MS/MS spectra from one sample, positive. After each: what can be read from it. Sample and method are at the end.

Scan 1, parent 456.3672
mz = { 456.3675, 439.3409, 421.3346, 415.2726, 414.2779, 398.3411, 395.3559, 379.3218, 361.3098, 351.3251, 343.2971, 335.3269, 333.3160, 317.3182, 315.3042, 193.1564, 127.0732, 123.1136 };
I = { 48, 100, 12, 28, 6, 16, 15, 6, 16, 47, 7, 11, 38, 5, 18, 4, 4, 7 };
assignment = ["C26H50NO5+ precursor", "C26H47O5+ loss of NH3", "", "", "", "", "", "C24H43O3+ loss of C2H7NO2", "C24H41O2+ loss of C2H9NO3", "C23H43O2+ loss of C3H7NO3", "C24H39O+ loss of C2H11NO4", "", "C23H41O+ loss of C3H9NO4", "C23H41+ loss of C3H9NO5", "C23H39+ loss of C3H11NO5", "", "", ""]
Assignment: Ion C26H50NO5+, likely [M+NH4]+ of C26H46O5; structure open. (p = 0.87). It comes off at 4.1 min.
Ranked candidates for C26H46O5 [M+NH4]+: CCCCCCCCCCCCCCCCCC=C1CC(CO)(COC(C)=O)OC1=O, p=23%; none of these, p=77%

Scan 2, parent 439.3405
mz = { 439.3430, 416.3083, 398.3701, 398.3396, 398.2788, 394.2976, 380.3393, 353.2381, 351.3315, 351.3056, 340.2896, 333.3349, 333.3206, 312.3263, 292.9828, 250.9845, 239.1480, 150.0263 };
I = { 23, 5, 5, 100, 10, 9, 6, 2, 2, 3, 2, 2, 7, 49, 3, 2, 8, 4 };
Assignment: [M+H]+ of C26H46O5; a weak lead is CCCCCCCCCCCCCCCCCC=C1CC(CO)(COC(C)=O)OC1=O or something close to it. A better scan would help confirm this. (p = 0.51). It comes off at 4.0 min.
Ranked candidates for C26H46O5 [M+H]+: CCCCCCCCCCCCCCCCCC=C1CC(CO)(COC(C)=O)OC1=O, p=37%; none of these, p=63%

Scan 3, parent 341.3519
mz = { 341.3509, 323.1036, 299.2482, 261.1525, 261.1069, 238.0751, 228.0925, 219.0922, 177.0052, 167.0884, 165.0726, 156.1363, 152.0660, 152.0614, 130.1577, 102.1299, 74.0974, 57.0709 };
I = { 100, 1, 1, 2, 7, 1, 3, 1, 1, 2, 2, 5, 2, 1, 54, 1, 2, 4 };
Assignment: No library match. Tentative formulas, best first: C21H45N2O+, score 0.38. Small ions: 130.1577 C8H20N+, 57.0709 C4H9+. It comes off at 4.0 min.

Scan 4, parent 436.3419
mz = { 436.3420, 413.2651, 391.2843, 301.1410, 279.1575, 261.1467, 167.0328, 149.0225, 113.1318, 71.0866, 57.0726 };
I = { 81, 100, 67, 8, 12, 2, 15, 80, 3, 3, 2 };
assignment = ["C26H46NO4+ precursor", "", "C24H39O4+ loss of C2H7N", "", "C16H23O4+ loss of C10H23N", "", "C8H7O4+", "C8H5O3+", "", "", ""]
Assignment: Ion C26H46NO4+, likely [M+NH4]+ of C26H42O4; structure open. Likely class: Benzene and substituted derivatives. A better scan would help confirm this. (p = 0.84). It comes off at 4.1 min.

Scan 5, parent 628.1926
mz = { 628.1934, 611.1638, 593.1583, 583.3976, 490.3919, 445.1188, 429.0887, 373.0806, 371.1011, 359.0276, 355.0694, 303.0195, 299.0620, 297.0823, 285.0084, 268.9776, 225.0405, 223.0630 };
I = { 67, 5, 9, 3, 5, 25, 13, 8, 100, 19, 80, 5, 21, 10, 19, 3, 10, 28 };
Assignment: Reads as siloxane background ion. (p = 0.95). It comes off at 4.0 min.

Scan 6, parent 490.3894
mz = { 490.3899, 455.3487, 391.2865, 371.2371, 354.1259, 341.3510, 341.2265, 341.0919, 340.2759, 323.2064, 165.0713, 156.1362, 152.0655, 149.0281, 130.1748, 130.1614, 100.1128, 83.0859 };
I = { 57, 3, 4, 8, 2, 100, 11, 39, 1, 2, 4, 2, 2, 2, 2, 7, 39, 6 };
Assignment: Best ion formula, uncertain: C30H52NO4+. A better scan would help confirm this. It comes off at 4.0 min.

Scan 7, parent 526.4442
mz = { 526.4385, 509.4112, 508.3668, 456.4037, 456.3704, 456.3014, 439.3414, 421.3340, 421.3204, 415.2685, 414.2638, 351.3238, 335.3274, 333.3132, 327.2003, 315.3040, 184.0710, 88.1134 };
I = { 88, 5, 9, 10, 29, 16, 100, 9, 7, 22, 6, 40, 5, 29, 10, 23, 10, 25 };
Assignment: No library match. Tentative formulas, best first: C31H60NO5+, score 0.28. It comes off at 4.1 min.

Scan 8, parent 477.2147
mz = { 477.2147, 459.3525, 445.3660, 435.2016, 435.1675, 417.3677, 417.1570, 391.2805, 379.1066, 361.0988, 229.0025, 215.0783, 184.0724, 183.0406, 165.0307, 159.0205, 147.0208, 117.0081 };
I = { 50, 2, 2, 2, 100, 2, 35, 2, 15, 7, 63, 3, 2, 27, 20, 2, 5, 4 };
assignment = ["C22H39O7P2+ precursor", "", "", "", "C19H33O7P2+ loss of C3H6", "", "C19H31O6P2+ loss of C3H8O", "", "C15H25O7P2+ loss of C7H14", "C15H23O6P2+ loss of C7H16O", "C5H11O6P2+", "", "", "", "C5H10O4P+", "", "C5H8O3P+", ""]
Assignment: Best ion formula, uncertain: C22H39O7P2+. (p = 0.74). It comes off at 4.0 min.

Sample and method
Sample metadata: run type: pooled QC
Study: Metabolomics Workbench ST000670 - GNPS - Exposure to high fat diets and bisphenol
